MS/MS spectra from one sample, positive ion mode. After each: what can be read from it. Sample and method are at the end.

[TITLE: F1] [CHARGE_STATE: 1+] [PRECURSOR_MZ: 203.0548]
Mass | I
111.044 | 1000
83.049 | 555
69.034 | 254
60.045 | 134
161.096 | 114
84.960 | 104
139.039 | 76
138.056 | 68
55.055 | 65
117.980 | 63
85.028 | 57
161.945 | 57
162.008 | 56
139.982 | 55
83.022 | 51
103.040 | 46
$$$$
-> Likely formula C8H10O6 ([M+H]+, ion C8H11O6+). Estimated probability 0.76. It comes off at 0.2 min.
Assigned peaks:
55.055: C4H7+
69.034: C4H5O+
83.049: C5H7O+
85.028: C4H5O2+
111.044: C6H7O2+
139.039: C7H7O3+

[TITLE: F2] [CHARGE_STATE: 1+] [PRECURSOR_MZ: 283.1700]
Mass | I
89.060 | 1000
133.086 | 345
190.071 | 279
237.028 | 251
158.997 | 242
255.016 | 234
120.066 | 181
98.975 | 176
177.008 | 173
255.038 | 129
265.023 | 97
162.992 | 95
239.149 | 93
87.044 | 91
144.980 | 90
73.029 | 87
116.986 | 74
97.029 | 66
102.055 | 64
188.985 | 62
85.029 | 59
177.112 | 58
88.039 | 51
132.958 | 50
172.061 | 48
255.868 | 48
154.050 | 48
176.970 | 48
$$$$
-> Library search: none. No confident formula. Small ions: 133.086 C6H13O3+, 120.066 C4H10NO3+, 97.029 C5H5O2+, 89.060 C4H9O2+, 87.044 C4H7O2+, 85.029 C4H5O2+, 73.029 C3H5O2+. Possible markers: 133.086 (polyethylene glycol unit), 89.060 (polyethylene glycol unit). It comes off at 0.2 min.

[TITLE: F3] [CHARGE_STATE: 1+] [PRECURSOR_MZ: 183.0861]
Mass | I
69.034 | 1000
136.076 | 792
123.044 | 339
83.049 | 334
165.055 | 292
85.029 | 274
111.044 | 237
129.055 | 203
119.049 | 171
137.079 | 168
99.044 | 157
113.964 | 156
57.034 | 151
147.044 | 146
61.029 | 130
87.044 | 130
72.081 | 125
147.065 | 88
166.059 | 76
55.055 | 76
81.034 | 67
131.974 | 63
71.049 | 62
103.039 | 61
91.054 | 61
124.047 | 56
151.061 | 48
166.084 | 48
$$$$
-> [M+H]+ of C6H14O6; a weak lead is Mannitol, OCC(O)C(O)C(O)C(O)CO or something close to it. Estimated probability 0.58. It comes off at 0.2 min.
Chance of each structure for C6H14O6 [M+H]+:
Mannitol, OCC(O)C(O)C(O)C(O)CO (0.58)
3-[(1S)-1,2-dihydroxyethoxy]butane-1,2,4-triol, OCC(O)OC(CO)C(O)CO (0.08)
2-(hydroxymethyl)pentane-1,2,3,4,5-pentol, OCC(O)C(O)C(O)(CO)CO (0.04)
hexane-1,1,2,4,5,6-hexol, OCC(O)C(O)CC(O)C(O)O (0.04)
not listed (0.26)
Assigned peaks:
55.055: C4H7+
57.034: C3H5O+
61.029: C2H5O2+
69.034: C4H5O+
71.049: C4H7O+
81.034: C5H5O+
83.049: C5H7O+
85.029: C4H5O2+
87.044: C4H7O2+
99.044: C5H7O2+
103.039: C4H7O3+
111.044: C6H7O2+
129.055: C6H9O3+
147.065: C6H11O4+
151.061: C5H11O5+

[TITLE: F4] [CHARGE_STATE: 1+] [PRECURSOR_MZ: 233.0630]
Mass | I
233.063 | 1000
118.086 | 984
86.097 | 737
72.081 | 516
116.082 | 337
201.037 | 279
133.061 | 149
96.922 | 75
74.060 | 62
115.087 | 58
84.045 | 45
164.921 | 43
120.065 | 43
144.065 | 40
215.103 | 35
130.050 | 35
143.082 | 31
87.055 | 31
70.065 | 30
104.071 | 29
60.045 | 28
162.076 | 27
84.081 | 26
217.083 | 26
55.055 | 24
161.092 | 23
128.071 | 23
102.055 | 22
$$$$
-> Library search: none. No confident formula. Precursor loses CH4O to 201.037. Small ions: 74.060 C3H8NO+. It comes off at 0.3 min.

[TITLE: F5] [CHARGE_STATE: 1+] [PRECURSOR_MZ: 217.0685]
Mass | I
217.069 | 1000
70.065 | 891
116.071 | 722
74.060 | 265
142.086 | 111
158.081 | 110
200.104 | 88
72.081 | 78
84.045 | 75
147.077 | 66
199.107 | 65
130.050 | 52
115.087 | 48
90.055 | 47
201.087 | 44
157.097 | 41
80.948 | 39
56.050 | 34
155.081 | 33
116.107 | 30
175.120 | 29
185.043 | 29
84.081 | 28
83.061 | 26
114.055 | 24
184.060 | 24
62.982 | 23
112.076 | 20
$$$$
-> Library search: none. No confident formula. Small ions: 147.077 C5H11N2O3+, 84.045 C4H6NO+, 74.060 C3H8NO+, 70.065 C4H8N+. Possible markers: 70.065 (proline immonium). It comes off at 0.3 min.

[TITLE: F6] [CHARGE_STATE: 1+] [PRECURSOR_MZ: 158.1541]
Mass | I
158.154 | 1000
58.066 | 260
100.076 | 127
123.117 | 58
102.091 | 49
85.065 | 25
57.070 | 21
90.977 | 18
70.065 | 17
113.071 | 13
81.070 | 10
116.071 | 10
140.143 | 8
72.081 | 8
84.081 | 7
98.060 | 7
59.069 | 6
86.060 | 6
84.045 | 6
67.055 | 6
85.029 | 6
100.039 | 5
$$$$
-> Tentatively 2,2,6,6-Tetramethyl-4-piperidinol, CC1(C)CC(O)CC(C)(C)N1 (C9H19NO, [M+H]+). Estimated probability 0.60. It comes off at 0.3 min.
Chance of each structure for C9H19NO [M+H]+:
2,2,6,6-Tetramethyl-4-piperidinol, CC1(C)CC(O)CC(C)(C)N1 (0.60)
not listed (0.40)
Assigned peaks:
57.070: C4H9+
58.066: C3H8N+
70.065: C4H8N+
85.065: C5H9O+
100.076: C5H10NO+
102.091: C5H12NO+
123.117: C9H15+
158.154: C9H20NO+ (precursor)

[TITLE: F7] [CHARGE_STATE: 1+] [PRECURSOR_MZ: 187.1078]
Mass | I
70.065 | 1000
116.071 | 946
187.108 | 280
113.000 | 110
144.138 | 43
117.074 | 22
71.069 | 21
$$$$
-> Likely Alanyl-proline, CC(N)C(=O)N1CCCC1C(=O)O or a close isomer (C8H14N2O3, [M+H]+). Estimated probability 0.72. It comes off at 0.3 min.
Chance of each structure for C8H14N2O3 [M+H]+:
Alanyl-proline, CC(N)C(=O)N1CCCC1C(=O)O (0.72)
not listed (0.28)
Assigned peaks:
70.065: C4H8N+
116.071: C5H10NO2+
187.108: C8H15N2O3+ (precursor)

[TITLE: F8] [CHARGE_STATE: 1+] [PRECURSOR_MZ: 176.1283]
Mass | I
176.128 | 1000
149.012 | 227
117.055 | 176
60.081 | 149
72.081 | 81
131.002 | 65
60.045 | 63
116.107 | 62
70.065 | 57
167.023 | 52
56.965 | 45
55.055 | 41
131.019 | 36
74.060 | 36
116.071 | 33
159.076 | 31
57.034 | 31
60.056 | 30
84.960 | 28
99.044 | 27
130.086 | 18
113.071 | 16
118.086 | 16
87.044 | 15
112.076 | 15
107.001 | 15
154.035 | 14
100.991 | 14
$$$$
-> Likely formula C8H17NO3 ([M+H]+, ion C8H18NO3+). Estimated probability 0.79. It comes off at 0.3 min.
Assigned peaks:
55.055: C4H7+
57.034: C3H5O+
60.045: C2H6NO+
60.081: C3H10N+
70.065: C4H8N+
72.081: C4H10N+
74.060: C3H8NO+
87.044: C4H7O2+
99.044: C5H7O2+
112.076: C6H10NO+
116.071: C5H10NO2+
116.107: C6H14NO+
117.055: C5H9O3+
118.086: C5H12NO2+
130.086: C6H12NO2+
176.128: C8H18NO3+ (precursor)

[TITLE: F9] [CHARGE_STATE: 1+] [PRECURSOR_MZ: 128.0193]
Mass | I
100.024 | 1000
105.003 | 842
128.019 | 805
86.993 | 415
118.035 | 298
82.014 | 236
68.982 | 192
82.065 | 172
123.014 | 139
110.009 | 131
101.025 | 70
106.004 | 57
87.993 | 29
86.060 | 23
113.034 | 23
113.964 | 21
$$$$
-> Probably not a sample metabolite as such: magnesium adduct ion, MgC3H6NO3+. Estimated probability 0.73. It comes off at 0.3 min.

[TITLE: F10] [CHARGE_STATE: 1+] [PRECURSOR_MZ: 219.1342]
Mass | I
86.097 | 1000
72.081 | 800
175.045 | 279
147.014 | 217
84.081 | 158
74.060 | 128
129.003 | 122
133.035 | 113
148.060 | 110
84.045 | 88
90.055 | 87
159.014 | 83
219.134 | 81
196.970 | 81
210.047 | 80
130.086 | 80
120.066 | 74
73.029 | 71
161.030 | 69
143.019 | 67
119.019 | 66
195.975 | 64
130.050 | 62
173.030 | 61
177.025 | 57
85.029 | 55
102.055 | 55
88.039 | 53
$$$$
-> Likely formula C9H18N2O4 ([M+H]+, ion C9H19N2O4+). Class: Carboxylic acids and derivatives. Estimated probability 0.85. It comes off at 0.3 min.
Chance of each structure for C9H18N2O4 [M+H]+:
Leu-Ser, CC(C)CC(N)C(=O)NC(CO)C(=O)O (0.05)
valylthreonine, CC(C)C(N)C(=O)NC(C(=O)O)C(C)O (0.05)
not listed (0.90)
Assigned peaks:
72.081: C4H10N+
73.029: C3H5O2+
74.060: C3H8NO+
84.045: C4H6NO+
84.081: C5H10N+
85.029: C4H5O2+
86.097: C5H12N+
88.039: C3H6NO2+
90.055: C3H8NO2+
102.055: C4H8NO2+
120.066: C4H10NO3+
130.050: C5H8NO3+
130.086: C6H12NO2+
148.060: C5H10NO4+
219.134: C9H19N2O4+ (precursor)

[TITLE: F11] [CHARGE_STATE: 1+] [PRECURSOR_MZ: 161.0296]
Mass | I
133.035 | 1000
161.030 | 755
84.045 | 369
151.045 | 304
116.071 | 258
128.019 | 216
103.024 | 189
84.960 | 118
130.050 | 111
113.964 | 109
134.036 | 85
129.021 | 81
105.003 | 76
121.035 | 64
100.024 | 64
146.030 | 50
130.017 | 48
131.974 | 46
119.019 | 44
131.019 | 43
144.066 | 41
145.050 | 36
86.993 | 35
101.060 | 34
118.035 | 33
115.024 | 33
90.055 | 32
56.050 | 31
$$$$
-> Probably not a sample metabolite as such: magnesium adduct ion, MgC4H9O5+. This scan alone may not settle the call. Estimated probability 0.92. It comes off at 0.3 min.

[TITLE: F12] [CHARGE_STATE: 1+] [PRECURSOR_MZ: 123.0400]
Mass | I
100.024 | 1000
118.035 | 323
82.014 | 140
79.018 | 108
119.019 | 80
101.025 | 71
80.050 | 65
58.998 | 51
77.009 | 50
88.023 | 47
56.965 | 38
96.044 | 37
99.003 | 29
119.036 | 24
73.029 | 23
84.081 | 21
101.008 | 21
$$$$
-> Probably not a sample metabolite as such: magnesium adduct ion, MgC4H7N2O+. Estimated probability 0.60. It comes off at 0.3 min.

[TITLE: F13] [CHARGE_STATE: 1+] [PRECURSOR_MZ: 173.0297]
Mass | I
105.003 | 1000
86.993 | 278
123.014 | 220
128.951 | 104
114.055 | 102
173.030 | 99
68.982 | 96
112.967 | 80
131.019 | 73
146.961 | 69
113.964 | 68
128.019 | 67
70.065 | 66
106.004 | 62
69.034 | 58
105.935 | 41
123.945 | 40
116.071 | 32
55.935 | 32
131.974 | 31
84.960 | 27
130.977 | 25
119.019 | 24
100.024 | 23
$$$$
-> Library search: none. No confident formula. It comes off at 0.3 min.

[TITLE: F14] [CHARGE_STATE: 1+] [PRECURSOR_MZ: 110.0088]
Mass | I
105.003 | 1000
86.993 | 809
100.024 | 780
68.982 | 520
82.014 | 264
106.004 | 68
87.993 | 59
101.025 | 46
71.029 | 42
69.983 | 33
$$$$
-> Probably not a sample metabolite as such: magnesium adduct ion, MgC3H4NO2+. Estimated probability 0.96. It comes off at 0.3 min.

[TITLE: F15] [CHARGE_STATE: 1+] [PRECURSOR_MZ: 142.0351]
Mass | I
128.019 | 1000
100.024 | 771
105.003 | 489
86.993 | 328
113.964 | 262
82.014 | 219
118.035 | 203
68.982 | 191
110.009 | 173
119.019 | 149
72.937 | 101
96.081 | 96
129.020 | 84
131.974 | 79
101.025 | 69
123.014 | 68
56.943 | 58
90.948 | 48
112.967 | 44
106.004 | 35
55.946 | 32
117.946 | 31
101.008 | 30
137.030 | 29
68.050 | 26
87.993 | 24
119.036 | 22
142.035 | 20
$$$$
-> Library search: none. No confident formula. Precursor loses CH4O to 110.009, C2H2O to 100.024, C2H4O2 to 82.014. It comes off at 0.3 min.

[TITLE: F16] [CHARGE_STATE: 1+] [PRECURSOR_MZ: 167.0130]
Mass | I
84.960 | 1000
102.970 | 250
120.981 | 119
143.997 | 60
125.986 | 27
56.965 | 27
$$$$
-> Likely inorganic or metal-containing ion. Estimated probability 0.80. It comes off at 0.3 min.

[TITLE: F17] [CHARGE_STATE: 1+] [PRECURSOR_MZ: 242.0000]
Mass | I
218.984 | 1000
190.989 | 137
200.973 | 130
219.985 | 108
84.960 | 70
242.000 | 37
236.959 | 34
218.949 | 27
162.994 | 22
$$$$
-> Likely inorganic or metal-containing ion. Estimated probability 0.80. It comes off at 0.3 min.

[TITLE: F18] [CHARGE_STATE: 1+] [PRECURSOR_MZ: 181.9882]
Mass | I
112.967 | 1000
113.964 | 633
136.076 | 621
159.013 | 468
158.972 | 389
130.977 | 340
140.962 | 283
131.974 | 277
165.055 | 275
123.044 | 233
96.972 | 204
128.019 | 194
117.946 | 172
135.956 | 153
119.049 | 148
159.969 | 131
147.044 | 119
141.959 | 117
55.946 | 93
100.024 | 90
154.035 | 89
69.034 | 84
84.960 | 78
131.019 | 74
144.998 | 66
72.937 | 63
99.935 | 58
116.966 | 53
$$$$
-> Likely inorganic or metal-containing ion. Estimated probability 0.80. It comes off at 0.3 min.

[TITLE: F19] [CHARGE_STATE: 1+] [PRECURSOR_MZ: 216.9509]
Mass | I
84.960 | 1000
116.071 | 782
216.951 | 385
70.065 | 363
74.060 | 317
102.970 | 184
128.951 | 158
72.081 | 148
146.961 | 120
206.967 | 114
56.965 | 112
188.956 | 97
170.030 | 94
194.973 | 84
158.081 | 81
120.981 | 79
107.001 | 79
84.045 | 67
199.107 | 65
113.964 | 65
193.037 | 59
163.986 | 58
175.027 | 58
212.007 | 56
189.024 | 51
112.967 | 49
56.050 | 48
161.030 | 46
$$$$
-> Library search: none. No confident formula. It comes off at 0.3 min.

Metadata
Source given for the study: environmental samples
Acquired on: Q Exactive
Preparation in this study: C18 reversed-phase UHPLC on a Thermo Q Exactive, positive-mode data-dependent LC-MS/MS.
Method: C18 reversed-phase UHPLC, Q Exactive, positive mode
Dataset: EMP 500 Metabolomics
